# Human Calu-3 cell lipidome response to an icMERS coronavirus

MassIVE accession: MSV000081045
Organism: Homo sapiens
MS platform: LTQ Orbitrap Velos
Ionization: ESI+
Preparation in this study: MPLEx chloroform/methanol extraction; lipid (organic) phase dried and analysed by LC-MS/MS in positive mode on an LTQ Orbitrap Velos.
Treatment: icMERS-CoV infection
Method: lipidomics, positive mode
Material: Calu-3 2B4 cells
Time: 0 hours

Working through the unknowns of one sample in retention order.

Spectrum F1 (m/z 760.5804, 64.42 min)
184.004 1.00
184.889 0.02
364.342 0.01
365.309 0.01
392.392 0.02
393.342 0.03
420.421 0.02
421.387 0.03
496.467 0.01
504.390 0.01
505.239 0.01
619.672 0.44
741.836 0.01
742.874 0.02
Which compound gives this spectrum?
Tentative composition C42H83NO8P+. This scan alone may not settle the call.

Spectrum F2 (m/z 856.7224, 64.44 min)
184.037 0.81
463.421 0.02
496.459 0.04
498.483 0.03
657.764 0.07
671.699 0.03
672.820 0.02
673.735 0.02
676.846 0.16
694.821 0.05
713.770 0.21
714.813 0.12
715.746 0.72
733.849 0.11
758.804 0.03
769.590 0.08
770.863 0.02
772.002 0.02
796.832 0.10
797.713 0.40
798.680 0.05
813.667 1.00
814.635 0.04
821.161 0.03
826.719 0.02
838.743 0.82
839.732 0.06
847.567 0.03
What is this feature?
Tentative composition C50H98NO9+. This scan alone may not settle the call.

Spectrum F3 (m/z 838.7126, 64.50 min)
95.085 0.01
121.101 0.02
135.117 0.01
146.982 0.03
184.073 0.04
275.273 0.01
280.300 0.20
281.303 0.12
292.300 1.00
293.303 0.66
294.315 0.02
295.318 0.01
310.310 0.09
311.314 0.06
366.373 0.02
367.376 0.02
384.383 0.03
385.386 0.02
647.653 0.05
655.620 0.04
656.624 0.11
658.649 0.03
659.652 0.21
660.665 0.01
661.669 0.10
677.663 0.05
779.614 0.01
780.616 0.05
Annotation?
A weak lead: HexCer 44:2;O2, C50H95NO8, [M+H]+.
Annotated peaks: 656.624: C48H80+•; 310.310: C20H40NO+; 292.300: C20H38N+; 280.300: C19H38N+

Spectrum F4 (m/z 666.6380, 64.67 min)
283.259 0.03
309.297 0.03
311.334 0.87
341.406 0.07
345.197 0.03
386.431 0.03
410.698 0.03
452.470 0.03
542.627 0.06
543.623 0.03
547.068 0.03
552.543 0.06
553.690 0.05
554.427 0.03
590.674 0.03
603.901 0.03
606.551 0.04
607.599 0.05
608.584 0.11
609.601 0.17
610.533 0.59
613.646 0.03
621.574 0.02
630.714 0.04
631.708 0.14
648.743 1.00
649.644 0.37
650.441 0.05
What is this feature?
Tentative composition C42H84NO4+.

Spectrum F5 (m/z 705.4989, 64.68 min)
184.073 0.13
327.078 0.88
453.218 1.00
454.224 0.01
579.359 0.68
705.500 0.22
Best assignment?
Tentative composition C42H70N2NaO3S+. This scan alone may not settle the call.
Annotated peaks: 705.500: C42H70N2NaO3S+ (precursor); 579.359: C33H52N2NaO3S+; 453.218: C24H34N2NaO3S+; 184.073: C10H11NNaO+

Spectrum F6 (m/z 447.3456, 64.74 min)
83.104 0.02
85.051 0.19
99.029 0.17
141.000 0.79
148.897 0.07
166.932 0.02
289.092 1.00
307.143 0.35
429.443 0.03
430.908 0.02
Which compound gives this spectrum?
Tentative composition C28H47O4+. This scan alone may not settle the call. Some main peaks are unassigned, so the spectrum may be mixed.

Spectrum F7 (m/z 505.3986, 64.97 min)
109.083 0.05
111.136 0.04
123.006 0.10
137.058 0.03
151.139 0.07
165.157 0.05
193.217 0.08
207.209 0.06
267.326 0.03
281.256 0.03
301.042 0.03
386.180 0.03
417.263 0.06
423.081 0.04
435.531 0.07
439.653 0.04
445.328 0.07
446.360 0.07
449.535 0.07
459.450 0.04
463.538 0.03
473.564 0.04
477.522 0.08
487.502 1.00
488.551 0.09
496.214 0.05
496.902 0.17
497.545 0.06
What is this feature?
Tentative composition C30H53N2O4+. This scan alone may not settle the call.

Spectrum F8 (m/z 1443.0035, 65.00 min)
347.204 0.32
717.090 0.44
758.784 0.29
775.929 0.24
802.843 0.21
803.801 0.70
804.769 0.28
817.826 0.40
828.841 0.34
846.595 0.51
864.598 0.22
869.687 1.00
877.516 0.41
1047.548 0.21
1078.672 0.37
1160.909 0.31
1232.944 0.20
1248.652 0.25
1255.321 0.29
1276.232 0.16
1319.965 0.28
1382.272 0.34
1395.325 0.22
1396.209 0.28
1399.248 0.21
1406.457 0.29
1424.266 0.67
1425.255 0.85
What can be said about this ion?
Tentative composition C79H146NO17P2+. Some main peaks are unassigned, so the spectrum may be mixed.

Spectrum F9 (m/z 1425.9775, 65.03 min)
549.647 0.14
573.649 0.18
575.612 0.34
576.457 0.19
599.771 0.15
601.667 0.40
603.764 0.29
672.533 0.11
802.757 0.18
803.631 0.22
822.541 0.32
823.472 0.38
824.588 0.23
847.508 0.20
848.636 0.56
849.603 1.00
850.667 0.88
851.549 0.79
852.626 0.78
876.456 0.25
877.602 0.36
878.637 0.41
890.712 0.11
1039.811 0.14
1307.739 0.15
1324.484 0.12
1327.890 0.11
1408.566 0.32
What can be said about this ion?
Tentative composition C79H143O17P2+. This ion alone may not settle the call. Some main peaks are unassigned, so the spectrum may be mixed.

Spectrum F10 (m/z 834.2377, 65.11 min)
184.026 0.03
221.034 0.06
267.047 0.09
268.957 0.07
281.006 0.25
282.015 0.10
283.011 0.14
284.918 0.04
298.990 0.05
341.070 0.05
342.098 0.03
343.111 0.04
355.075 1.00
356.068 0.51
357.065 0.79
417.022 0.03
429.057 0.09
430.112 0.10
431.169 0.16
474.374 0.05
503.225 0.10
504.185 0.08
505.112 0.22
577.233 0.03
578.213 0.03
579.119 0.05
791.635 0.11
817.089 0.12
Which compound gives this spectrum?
Likely siloxane background ion. This scan alone may not settle the call.

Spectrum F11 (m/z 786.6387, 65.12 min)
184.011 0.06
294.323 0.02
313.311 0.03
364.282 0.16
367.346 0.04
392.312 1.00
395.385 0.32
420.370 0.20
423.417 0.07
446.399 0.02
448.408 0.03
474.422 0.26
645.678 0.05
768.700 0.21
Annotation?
Tentative composition C45H89NO7P+. This scan alone may not settle the call.

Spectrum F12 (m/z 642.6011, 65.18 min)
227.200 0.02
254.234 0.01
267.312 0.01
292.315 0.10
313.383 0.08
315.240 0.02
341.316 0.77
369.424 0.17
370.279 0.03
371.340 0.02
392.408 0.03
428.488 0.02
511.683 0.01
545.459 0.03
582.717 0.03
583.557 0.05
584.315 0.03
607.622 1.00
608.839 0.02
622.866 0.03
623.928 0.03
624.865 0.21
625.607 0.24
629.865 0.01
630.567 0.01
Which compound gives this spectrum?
Tentative composition C39H80NO5+. This scan alone may not settle the call.

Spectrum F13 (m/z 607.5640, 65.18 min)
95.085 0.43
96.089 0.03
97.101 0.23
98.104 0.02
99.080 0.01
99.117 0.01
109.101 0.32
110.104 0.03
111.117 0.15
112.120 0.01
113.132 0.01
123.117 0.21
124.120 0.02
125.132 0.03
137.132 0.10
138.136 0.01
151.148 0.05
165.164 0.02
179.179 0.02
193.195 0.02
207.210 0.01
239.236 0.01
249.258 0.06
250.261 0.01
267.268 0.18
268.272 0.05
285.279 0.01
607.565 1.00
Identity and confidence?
The ion is C39H75O4+. Class: Glycerolipids.
Annotated peaks: 607.565: C39H75O4+ (precursor); 267.268: C18H35O+; 249.258: C18H33+; 165.164: C12H21+; 151.148: C11H19+; 137.132: C10H17+; 125.132: C9H17+; 123.117: C9H15+; 111.117: C8H15+; 109.101: C8H13+; 97.101: C7H13+; 95.085: C7H11+

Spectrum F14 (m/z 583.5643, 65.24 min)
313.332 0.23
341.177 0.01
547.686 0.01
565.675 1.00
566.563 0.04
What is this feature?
Likely inorganic or metal-containing ion.

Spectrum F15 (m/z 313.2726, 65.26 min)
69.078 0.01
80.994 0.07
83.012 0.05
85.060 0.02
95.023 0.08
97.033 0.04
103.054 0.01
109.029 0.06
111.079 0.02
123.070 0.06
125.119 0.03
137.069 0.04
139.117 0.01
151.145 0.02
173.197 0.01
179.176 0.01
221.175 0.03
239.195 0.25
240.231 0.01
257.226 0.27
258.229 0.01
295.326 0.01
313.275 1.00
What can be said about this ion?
Tentative composition C19H37O3+.

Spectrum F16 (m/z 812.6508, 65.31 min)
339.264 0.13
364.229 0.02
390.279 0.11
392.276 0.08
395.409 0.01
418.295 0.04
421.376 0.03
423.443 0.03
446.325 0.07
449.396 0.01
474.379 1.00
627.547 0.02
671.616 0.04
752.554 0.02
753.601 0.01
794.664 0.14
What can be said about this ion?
The ion is C47H91NO7P+. This scan alone may not settle the call.

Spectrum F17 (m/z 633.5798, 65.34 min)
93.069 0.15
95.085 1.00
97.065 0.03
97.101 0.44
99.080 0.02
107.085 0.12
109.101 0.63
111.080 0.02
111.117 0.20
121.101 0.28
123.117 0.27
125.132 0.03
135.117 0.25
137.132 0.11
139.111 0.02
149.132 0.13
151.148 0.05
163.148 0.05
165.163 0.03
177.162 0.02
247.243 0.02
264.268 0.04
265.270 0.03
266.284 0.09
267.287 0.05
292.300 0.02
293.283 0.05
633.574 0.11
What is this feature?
Tentative composition C41H77O4+.
Annotated peaks: 633.574: C41H77O4+ (precursor); 293.283: C20H37O+; 163.148: C12H19+; 151.148: C11H19+; 149.132: C11H17+; 137.132: C10H17+; 135.117: C10H15+; 123.117: C9H15+; 121.101: C9H13+; 111.117: C8H15+; 109.101: C8H13+; 107.085: C8H11+; 97.101: C7H13+; 95.085: C7H11+; 93.069: C7H9+

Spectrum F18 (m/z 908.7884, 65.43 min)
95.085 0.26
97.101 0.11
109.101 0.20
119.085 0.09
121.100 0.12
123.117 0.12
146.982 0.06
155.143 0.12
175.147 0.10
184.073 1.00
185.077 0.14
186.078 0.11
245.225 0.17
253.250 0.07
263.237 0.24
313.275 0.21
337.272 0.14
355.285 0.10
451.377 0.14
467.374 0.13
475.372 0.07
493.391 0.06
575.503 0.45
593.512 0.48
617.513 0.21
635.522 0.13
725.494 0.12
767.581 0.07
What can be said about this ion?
Small ions: 155.143 C10H19O+, 123.117 C9H15+, 121.100 C9H13+, 119.085 C9H11+, 109.101 C8H13+, 97.101 C7H13+, 95.085 C7H11+. Formula: undetermined. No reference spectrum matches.

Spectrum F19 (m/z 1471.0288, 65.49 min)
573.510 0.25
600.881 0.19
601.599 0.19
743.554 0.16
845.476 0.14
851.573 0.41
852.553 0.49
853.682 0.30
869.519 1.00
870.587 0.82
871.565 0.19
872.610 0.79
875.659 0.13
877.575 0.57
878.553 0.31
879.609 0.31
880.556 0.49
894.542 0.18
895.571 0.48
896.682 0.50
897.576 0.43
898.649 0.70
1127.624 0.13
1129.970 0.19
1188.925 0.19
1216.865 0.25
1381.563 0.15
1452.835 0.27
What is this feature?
Tentative composition C81H150NO17P2+. This scan alone may not settle the call. Some main peaks are unassigned, so the spectrum may be mixed.
